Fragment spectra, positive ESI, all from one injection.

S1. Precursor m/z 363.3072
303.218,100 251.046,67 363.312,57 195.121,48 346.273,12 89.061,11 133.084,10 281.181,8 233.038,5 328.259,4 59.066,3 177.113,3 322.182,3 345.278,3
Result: Ion formula probably C20H43O5+. RT 112 s.

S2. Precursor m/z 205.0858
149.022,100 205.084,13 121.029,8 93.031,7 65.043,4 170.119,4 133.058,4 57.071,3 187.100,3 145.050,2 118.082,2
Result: Tentatively Monobutyl phthalate, CCCCOC(=O)c1ccccc1C(=O)O (C12H14O4, [M+H-H2O]+). Class: Benzene and substituted derivatives. This scan alone may not settle the call. Estimated probability 0.53. RT 76 s.
Fragment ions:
  121.029 C7H5O2+
  149.022 C8H5O3+
  205.084 C12H13O3+ (precursor)
Ranked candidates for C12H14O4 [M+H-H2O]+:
  53% Monobutyl phthalate, CCCCOC(=O)c1ccccc1C(=O)O
  47% something else

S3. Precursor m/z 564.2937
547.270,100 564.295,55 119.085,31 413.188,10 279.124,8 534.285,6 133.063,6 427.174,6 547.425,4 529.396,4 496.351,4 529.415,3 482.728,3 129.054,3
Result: Ion formula probably C33H42NO7+. Estimated probability 0.57. RT 95 s.
Fragment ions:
  119.085 C9H11+
  427.174 C24H27O7+
  534.285 C32H40NO6+
  547.270 C33H39O7+
  564.295 C33H42NO7+ (precursor)

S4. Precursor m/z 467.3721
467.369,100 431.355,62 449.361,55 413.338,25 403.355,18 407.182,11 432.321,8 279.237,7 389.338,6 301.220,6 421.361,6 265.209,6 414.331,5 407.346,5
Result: Ion formula probably C28H51O5+. This scan alone may not settle the call. RT 76 s.

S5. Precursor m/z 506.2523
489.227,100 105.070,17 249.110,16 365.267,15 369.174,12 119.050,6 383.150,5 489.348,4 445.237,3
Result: Ion formula probably C30H36NO6+. Estimated probability 0.57. RT 89 s.
Fragment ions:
  105.070 C8H9+
  119.050 C8H7O+
  249.110 C14H17O4+
  369.174 C25H23NO2+•
  383.150 C22H23O6+
  489.227 C30H33O6+

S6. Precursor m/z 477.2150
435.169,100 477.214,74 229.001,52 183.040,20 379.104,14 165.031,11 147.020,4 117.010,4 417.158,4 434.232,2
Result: Ion formula probably C22H39O7P2+. Class: Benzene and substituted derivatives. Estimated probability 0.74. RT 105 s.
Fragment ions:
  147.020 C5H8O3P+
  165.031 C5H10O4P+
  229.001 C5H11O6P2+
  379.104 C15H25O7P2+
  417.158 C19H31O6P2+
  435.169 C19H33O7P2+
  477.214 C22H39O7P2+ (precursor)

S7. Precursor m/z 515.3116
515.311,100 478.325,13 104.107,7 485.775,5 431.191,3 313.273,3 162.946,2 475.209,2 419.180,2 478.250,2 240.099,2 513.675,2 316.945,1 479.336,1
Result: By mass alone: 104.107 C5H14NO+. Often a marker: 104.107 (choline); isomers are possible. RT 99 s.

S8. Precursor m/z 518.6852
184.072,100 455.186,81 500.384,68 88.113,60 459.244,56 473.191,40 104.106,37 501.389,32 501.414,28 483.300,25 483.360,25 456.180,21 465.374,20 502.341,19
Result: By mass alone: 104.106 C5H14NO+. Often a marker: 104.106 (choline); isomers are possible. RT 81 s.

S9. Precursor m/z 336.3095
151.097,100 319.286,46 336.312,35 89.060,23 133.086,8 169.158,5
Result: Likely Triethylene Glycol Monododecyl Ether, CCCCCCCCCCCCOCCOCCOCCO or a close isomer (C18H38O4, [M+NH4]+). Estimated probability 0.80. RT 114 s.
Fragment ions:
  151.097 C6H15O4+
  169.158 C11H21O+
  319.286 C18H39O4+
  336.312 C18H42NO4+ (precursor)
Ranked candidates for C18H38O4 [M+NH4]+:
  80% Triethylene Glycol Monododecyl Ether, CCCCCCCCCCCCOCCOCCOCCO
  3% 2-[2-[2-(10-methylundecoxy)ethoxy]ethoxy]ethanol, CC(C)CCCCCCCCCOCCOCCOCCO
  17% something else

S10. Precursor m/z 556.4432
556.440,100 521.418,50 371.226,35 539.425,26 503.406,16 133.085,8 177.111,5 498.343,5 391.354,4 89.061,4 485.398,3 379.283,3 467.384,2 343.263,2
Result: The ion is C28H62NO9+. RT 92 s.

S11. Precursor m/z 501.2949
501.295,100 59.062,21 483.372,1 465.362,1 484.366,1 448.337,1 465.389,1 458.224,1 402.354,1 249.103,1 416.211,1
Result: Ion formula probably C28H41N2O6+. Another ion of the same compound would help confirm this. RT 77 s.

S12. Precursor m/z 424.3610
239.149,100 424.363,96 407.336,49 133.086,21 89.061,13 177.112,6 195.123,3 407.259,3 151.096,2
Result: Likely Laureth-5, CCCCCCCCCCCCOCCOCCOCCOCCOCCO or a close isomer (C22H46O6, [M+NH4]+). Estimated probability 0.78. RT 102 s.
Fragment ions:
  239.149 C10H23O6+
  407.336 C22H47O6+
  424.363 C22H50NO6+ (precursor)
Ranked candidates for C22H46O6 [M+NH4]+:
  78% Laureth-5, CCCCCCCCCCCCOCCOCCOCCOCCOCCO
  4% CCCCCCCCCCC(C)OCCOCCOCCOCCOCCO
  18% something else

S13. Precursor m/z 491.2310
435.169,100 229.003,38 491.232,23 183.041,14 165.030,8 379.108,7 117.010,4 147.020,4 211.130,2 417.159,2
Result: Ion formula probably C23H41O7P2+. Estimated probability 0.59. RT 114 s.
Fragment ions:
  165.030 C5H10O4P+
  229.003 C5H11O6P2+
  379.108 C15H25O7P2+
  435.169 C19H33O7P2+
  491.232 C23H41O7P2+ (precursor)

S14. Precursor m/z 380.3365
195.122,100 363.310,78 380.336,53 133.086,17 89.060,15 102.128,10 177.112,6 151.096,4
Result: Likely 3,6,9,12-Tetraoxatetracosan-1-ol, CCCCCCCCCCCCOCCOCCOCCOCCO or a close isomer (C20H42O5, [M+NH4]+). Class: Organooxygen compounds. Estimated probability 0.79. RT 107 s.
Fragment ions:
  195.122 C8H19O5+
  363.310 C20H43O5+
  380.336 C20H46NO5+ (precursor)
Ranked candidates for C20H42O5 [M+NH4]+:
  79% 3,6,9,12-Tetraoxatetracosan-1-ol, CCCCCCCCCCCCOCCOCCOCCOCCO
  4% 2-[2-[2-[2-(3-methylundecoxy)ethoxy]ethoxy]ethoxy]ethanol, CCCCCCCCC(C)CCOCCOCCOCCOCCO
  17% something else

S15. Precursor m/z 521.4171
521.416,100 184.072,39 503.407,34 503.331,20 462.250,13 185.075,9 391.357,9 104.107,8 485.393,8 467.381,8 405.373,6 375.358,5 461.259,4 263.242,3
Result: Losses from the precursor: H2O to 503.407, C6H10O4 to 375.358. By mass alone: 104.107 C5H14NO+. Often a marker: 104.107 (choline); isomers are possible. RT 94 s.

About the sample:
Organism: Homo sapiens
Time: 12 months
Material: serum
Treatment: subcutaneous leptin
Clinical group: fatty liver disease (NAFLD)
Method: positive mode QTOF
Project: Metabolomics Workbench ST000677 - GNPS - Nonalcoholic steatohepatitis (NASH) changes with S.Q. Leptin administrations
